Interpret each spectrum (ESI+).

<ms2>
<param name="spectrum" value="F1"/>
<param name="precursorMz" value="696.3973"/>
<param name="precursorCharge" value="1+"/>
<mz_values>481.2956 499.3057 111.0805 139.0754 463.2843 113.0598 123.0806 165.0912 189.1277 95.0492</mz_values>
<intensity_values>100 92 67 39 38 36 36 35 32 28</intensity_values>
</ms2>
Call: C36H58NO12+; most likely C36H54O12 as [M+NH4]+. No structure assigned. Estimated probability 0.97. Eluted at 191 s.
Annotated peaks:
m/z 499.3057 C30H43O6+
m/z 189.1277 C13H17O+
m/z 165.0912 C10H13O2+
m/z 139.0754 C8H11O2+
m/z 123.0806 C8H11O+
m/z 113.0598 C6H9O2+
m/z 111.0805 C7H11O+
m/z 95.0492 C6H7O+
Chance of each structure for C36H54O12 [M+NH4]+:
0.12 arvenin III, CC(C)(O)C=CC(=O)C(C)(O)C1C(O)CC2(C)C3CC=C4C(CC(OC5OC(CO)C(O)C(O)C5O)C(=O)C4(C)C)C3(C)C(=O)CC12C
0.88 none of these

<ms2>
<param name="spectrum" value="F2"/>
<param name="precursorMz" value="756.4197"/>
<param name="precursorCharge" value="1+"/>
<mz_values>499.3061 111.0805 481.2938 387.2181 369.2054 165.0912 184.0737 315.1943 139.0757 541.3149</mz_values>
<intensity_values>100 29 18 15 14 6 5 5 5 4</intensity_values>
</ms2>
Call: C38H62NO14+; most likely C38H58O14 as [M+NH4]+. No structure assigned. Class: Steroids and steroid derivatives. Estimated probability 0.79. Eluted at 195 s.
Annotated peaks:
m/z 499.3061 C30H43O6+
m/z 387.2181 C23H31O5+
m/z 369.2054 C23H29O4+
m/z 315.1943 C20H27O3+
m/z 165.0912 C10H13O2+
m/z 139.0757 C8H11O2+
m/z 111.0805 C7H11O+

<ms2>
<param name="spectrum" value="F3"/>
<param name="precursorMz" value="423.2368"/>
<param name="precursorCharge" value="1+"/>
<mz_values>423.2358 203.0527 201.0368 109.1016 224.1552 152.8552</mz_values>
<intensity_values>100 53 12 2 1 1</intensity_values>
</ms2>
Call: C21H36NaO7+; most likely C21H36O7 as [M+Na]+. No structure assigned. A better scan would help confirm this. Estimated probability 0.88. Eluted at 197 s.
Annotated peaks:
m/z 423.2358 C21H36NaO7+ precursor
m/z 203.0527 C6H12NaO6+
m/z 201.0368 C6H10NaO6+

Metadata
Source: Cucumis melo
Mass spectrometer: Q Exactive
Material: stem 5
Treatment: Pseudomonas 1606
Title: bacterized plants
